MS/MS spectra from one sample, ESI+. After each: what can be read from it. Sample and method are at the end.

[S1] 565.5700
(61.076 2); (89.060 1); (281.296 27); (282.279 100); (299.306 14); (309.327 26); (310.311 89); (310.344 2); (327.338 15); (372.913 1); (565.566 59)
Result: [M+H]+ of C36H72N2O2; probably N-[2-(hexadecanoylamino)ethyl]octadecanamide, CCCCCCCCCCCCCCCCCC(=O)NCCNC(=O)CCCCCCCCCCCCCCC or a near isomer. Likely class: Fatty Acyls. Confidence 0.73. Retention 10.6 min.
Ranked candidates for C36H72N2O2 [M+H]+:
  N-[2-(hexadecanoylamino)ethyl]octadecanamide, CCCCCCCCCCCCCCCCCC(=O)NCCNC(=O)CCCCCCCCCCCCCCC: 0.73
  other: 0.27
Peaks:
  281.296: C18H37N2+
  282.279: C18H36NO+
  299.306: C18H39N2O+
  309.327: C20H41N2+
  310.311: C20H40NO+
  327.338: C20H43N2O+
  565.566: C36H73N2O2+ (precursor)

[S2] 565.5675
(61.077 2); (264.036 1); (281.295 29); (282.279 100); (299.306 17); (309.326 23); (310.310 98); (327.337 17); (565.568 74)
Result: [M+H]+ of C36H72N2O2; probably N-[2-(hexadecanoylamino)ethyl]octadecanamide, CCCCCCCCCCCCCCCCCC(=O)NCCNC(=O)CCCCCCCCCCCCCCC or a near isomer. Likely class: Fatty Acyls. Confidence 0.73. Retention 10.7 min.
Ranked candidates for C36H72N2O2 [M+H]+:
  N-[2-(hexadecanoylamino)ethyl]octadecanamide, CCCCCCCCCCCCCCCCCC(=O)NCCNC(=O)CCCCCCCCCCCCCCC: 0.73
  other: 0.27
Peaks:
  281.295: C18H37N2+
  282.279: C18H36NO+
  299.306: C18H39N2O+
  309.326: C20H41N2+
  310.310: C20H40NO+
  327.337: C20H43N2O+
  565.568: C36H73N2O2+ (precursor)

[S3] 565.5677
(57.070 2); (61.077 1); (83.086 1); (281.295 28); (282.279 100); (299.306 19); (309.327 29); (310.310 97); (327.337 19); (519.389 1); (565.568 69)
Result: [M+H]+ of C36H72N2O2; probably N-[2-(hexadecanoylamino)ethyl]octadecanamide, CCCCCCCCCCCCCCCCCC(=O)NCCNC(=O)CCCCCCCCCCCCCCC or a near isomer. Likely class: Fatty Acyls. Confidence 0.73. Retention 10.7 min.
Ranked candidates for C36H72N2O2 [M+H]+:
  N-[2-(hexadecanoylamino)ethyl]octadecanamide, CCCCCCCCCCCCCCCCCC(=O)NCCNC(=O)CCCCCCCCCCCCCCC: 0.73
  other: 0.27
Peaks:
  281.295: C18H37N2+
  282.279: C18H36NO+
  299.306: C18H39N2O+
  309.327: C20H41N2+
  310.310: C20H40NO+
  327.337: C20H43N2O+
  565.568: C36H73N2O2+ (precursor)

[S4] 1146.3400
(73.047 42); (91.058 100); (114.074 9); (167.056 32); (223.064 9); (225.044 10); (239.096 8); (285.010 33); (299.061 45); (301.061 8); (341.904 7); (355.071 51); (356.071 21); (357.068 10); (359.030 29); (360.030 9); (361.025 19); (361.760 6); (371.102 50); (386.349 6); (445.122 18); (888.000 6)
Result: Likely siloxane background ion. Confidence 0.95. Retention 10.8 min.

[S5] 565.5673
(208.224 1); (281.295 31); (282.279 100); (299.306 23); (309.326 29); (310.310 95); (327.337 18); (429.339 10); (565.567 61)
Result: [M+H]+ of C36H72N2O2; probably N-[2-(hexadecanoylamino)ethyl]octadecanamide, CCCCCCCCCCCCCCCCCC(=O)NCCNC(=O)CCCCCCCCCCCCCCC or a near isomer. Confidence 0.73. Retention 10.8 min.
Ranked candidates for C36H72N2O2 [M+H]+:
  N-[2-(hexadecanoylamino)ethyl]octadecanamide, CCCCCCCCCCCCCCCCCC(=O)NCCNC(=O)CCCCCCCCCCCCCCC: 0.73
  other: 0.27
Peaks:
  281.295: C18H37N2+
  282.279: C18H36NO+
  299.306: C18H39N2O+
  309.326: C20H41N2+
  310.310: C20H40NO+
  327.337: C20H43N2O+
  565.567: C36H73N2O2+ (precursor)

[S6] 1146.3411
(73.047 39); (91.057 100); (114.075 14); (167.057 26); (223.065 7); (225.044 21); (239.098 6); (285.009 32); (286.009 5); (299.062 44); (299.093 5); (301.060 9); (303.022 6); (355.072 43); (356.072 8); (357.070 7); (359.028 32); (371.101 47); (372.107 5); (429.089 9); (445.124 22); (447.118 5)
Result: Likely siloxane background ion. Confidence 0.95. Retention 10.8 min.

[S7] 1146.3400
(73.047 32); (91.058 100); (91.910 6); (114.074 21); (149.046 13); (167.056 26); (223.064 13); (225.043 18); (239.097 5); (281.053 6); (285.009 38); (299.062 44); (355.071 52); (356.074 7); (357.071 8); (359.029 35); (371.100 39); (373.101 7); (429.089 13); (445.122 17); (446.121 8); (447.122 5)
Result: Likely siloxane background ion. Confidence 0.95. Retention 10.9 min.

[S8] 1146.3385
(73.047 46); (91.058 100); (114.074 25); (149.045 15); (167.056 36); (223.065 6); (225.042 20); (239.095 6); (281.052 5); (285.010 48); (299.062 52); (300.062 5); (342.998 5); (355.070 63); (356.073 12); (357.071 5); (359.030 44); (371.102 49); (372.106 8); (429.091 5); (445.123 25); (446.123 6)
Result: Likely siloxane background ion. Confidence 0.95. Retention 10.9 min.

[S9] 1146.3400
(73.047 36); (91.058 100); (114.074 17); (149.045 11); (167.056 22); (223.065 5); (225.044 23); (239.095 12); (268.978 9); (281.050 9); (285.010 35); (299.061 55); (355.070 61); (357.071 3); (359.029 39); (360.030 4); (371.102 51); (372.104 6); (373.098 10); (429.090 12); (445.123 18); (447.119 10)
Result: Likely siloxane background ion. Confidence 0.95. Retention 10.9 min.

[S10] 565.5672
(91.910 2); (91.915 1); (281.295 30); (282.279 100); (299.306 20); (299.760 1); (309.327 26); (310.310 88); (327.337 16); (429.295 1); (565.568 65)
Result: [M+H]+ of C36H72N2O2; probably N-[2-(hexadecanoylamino)ethyl]octadecanamide, CCCCCCCCCCCCCCCCCC(=O)NCCNC(=O)CCCCCCCCCCCCCCC or a near isomer. Confidence 0.73. Retention 10.9 min.
Ranked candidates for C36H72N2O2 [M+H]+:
  N-[2-(hexadecanoylamino)ethyl]octadecanamide, CCCCCCCCCCCCCCCCCC(=O)NCCNC(=O)CCCCCCCCCCCCCCC: 0.73
  other: 0.27
Peaks:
  281.295: C18H37N2+
  282.279: C18H36NO+
  299.306: C18H39N2O+
  309.327: C20H41N2+
  310.310: C20H40NO+
  327.337: C20H43N2O+
  565.568: C36H73N2O2+ (precursor)

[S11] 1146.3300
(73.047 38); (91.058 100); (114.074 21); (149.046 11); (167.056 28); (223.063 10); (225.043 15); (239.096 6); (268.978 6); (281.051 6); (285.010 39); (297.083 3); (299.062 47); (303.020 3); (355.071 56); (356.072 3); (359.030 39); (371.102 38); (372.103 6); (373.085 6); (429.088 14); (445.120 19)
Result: Likely siloxane background ion. Confidence 0.95. Retention 10.9 min.

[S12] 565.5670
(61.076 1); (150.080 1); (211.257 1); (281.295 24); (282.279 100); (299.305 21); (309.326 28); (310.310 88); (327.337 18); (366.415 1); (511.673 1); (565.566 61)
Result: [M+H]+ of C36H72N2O2; probably N-[2-(hexadecanoylamino)ethyl]octadecanamide, CCCCCCCCCCCCCCCCCC(=O)NCCNC(=O)CCCCCCCCCCCCCCC or a near isomer. Confidence 0.73. Retention 11.0 min.
Ranked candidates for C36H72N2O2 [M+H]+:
  N-[2-(hexadecanoylamino)ethyl]octadecanamide, CCCCCCCCCCCCCCCCCC(=O)NCCNC(=O)CCCCCCCCCCCCCCC: 0.73
  other: 0.27
Peaks:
  281.295: C18H37N2+
  282.279: C18H36NO+
  299.305: C18H39N2O+
  309.326: C20H41N2+
  310.310: C20H40NO+
  327.337: C20H43N2O+
  565.566: C36H73N2O2+ (precursor)

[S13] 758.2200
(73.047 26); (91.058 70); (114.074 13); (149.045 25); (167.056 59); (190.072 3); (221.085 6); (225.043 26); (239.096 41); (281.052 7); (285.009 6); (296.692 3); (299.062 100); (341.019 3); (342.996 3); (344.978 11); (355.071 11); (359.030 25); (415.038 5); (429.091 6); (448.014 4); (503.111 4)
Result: Likely siloxane background ion. Confidence 0.95. Retention 11.0 min.

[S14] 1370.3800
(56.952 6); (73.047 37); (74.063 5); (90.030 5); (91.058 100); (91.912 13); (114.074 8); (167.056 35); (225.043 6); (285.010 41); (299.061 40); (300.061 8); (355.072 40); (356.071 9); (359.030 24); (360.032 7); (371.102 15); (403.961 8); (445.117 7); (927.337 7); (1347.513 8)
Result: Likely siloxane background ion. Confidence 0.95. Retention 11.0 min.

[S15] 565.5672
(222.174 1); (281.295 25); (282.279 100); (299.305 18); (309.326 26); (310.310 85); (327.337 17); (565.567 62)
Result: [M+H]+ of C36H72N2O2; probably N-[2-(hexadecanoylamino)ethyl]octadecanamide, CCCCCCCCCCCCCCCCCC(=O)NCCNC(=O)CCCCCCCCCCCCCCC or a near isomer. Likely class: Fatty Acyls. Confidence 0.73. Retention 11.0 min.
Ranked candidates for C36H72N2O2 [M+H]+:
  N-[2-(hexadecanoylamino)ethyl]octadecanamide, CCCCCCCCCCCCCCCCCC(=O)NCCNC(=O)CCCCCCCCCCCCCCC: 0.73
  other: 0.27
Peaks:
  281.295: C18H37N2+
  282.279: C18H36NO+
  299.305: C18H39N2O+
  309.326: C20H41N2+
  310.310: C20H40NO+
  327.337: C20H43N2O+
  565.567: C36H73N2O2+ (precursor)

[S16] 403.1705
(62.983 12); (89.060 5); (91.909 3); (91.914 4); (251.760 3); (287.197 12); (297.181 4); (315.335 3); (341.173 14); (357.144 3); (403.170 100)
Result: Fragments with one fitting formula: 89.060 C4H9O2+. Commonly read as 89.060 (polyethylene glycol unit), though other structures fit. Candidate ion formulas, none certain: C20H28NaO7+, score 0.17. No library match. Retention 11.0 min.

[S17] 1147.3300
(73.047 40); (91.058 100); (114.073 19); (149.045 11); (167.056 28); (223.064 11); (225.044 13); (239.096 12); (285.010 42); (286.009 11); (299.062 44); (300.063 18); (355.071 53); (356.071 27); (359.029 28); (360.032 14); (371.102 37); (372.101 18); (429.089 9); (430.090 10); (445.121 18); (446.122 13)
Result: Likely siloxane background ion. Confidence 0.95. Retention 11.1 min.

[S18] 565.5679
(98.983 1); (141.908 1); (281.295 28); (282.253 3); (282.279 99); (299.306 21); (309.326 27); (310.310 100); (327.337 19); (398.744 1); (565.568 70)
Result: [M+H]+ of C36H72N2O2; probably N-[2-(hexadecanoylamino)ethyl]octadecanamide, CCCCCCCCCCCCCCCCCC(=O)NCCNC(=O)CCCCCCCCCCCCCCC or a near isomer. Likely class: Fatty Acyls. Confidence 0.73. Retention 11.1 min.
Ranked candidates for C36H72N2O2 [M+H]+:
  N-[2-(hexadecanoylamino)ethyl]octadecanamide, CCCCCCCCCCCCCCCCCC(=O)NCCNC(=O)CCCCCCCCCCCCCCC: 0.73
  other: 0.27
Peaks:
  281.295: C18H37N2+
  282.279: C18H36NO+
  299.306: C18H39N2O+
  309.326: C20H41N2+
  310.310: C20H40NO+
  327.337: C20H43N2O+
  565.568: C36H73N2O2+ (precursor)

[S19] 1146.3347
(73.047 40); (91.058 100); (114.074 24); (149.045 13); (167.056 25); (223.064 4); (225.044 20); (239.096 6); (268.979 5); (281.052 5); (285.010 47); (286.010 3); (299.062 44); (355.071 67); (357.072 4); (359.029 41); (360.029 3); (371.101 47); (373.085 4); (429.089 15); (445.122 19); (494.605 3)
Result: Likely siloxane background ion. Confidence 0.95. Retention 11.1 min.

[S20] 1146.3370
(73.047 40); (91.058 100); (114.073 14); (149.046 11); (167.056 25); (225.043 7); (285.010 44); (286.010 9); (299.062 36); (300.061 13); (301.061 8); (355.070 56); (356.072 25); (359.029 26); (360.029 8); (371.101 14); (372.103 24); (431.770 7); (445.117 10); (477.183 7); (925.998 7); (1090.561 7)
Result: Likely siloxane background ion. Confidence 0.95. Retention 11.1 min.

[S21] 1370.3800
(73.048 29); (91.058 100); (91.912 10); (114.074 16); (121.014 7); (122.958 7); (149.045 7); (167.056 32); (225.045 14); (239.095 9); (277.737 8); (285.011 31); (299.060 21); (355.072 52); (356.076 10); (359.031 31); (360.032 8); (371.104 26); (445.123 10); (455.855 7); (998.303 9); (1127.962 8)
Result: Likely siloxane background ion. Confidence 0.95. Retention 11.2 min.

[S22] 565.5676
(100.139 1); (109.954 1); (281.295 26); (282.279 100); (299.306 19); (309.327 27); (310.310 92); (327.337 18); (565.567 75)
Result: [M+H]+ of C36H72N2O2; probably N-[2-(hexadecanoylamino)ethyl]octadecanamide, CCCCCCCCCCCCCCCCCC(=O)NCCNC(=O)CCCCCCCCCCCCCCC or a near isomer. Likely class: Fatty Acyls. Confidence 0.73. Retention 11.2 min.
Ranked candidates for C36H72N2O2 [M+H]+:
  N-[2-(hexadecanoylamino)ethyl]octadecanamide, CCCCCCCCCCCCCCCCCC(=O)NCCNC(=O)CCCCCCCCCCCCCCC: 0.73
  other: 0.27
Peaks:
  281.295: C18H37N2+
  282.279: C18H36NO+
  299.306: C18H39N2O+
  309.327: C20H41N2+
  310.310: C20H40NO+
  327.337: C20H43N2O+
  565.567: C36H73N2O2+ (precursor)

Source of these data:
Listed for the study as a whole: Phaeomoniella chlamydospora, Phaeoacremonium aleophilum, Eutypa lata
Mass spectrometer: Q Exactive
Sample metadata: material: fungal culture extract
Study: Fungal Siderophores
